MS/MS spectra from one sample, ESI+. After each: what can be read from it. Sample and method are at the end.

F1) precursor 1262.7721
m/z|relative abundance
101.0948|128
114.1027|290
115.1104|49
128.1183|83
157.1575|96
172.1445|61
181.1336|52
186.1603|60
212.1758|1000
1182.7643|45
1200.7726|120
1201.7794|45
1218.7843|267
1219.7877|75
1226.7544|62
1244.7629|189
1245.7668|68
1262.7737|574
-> Neutral losses: H2O to 1244.7629, CO2 to 1218.7843. Small ions: 172.1445 C8H18N3O+, 128.1183 C6H14N3+, 114.1027 C5H12N3+. It comes off at 320 s.

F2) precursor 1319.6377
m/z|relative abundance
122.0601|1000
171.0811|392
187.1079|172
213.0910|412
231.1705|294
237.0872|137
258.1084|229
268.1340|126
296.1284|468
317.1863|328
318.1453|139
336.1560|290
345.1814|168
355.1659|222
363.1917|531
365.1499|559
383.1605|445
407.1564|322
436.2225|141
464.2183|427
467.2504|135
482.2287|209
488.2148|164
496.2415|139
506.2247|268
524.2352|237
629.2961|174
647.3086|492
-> Small ions: 122.0601 C7H8NO+. It comes off at 317 s.

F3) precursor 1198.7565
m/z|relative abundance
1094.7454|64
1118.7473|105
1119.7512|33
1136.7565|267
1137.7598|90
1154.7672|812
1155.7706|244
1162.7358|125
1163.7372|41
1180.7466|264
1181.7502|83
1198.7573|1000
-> Tentative composition C62H108N3O19+. This ion alone may not settle the call. It comes off at 318 s.
Annotated peaks: 1094.7454 C59H104N3O15+; 1118.7473 C61H104N3O15+ (CH4O4 lost); 1136.7565 C61H106N3O16+ (CH2O3 lost); 1154.7672 C61H108N3O17+ (CO2 lost); 1162.7358 C62H104N3O17+ (2 H2O lost); 1180.7466 C62H106N3O18+ (H2O lost); 1198.7573 C62H108N3O19+ precursor

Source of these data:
Organism or sample type: Streptomyces sp.
Acquired on: Q Exactive
Study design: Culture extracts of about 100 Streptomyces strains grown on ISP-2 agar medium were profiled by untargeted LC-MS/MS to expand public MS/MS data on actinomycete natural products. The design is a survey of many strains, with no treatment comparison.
Preparation in this study: Strains grown 14 days at 28 C on solid ISP-2 in 96-deep-well plates, extracted with methanol by sonication, dried, redissolved in 50% methanol. Kinetex C18 UHPLC, Q Exactive, positive mode DDA.
Sample metadata: material: culture extract; extract: methanol; medium: ISP-2 agar; method: C18 reversed phase, positive mode DDA, Q Exactive; time: 14 days
Project: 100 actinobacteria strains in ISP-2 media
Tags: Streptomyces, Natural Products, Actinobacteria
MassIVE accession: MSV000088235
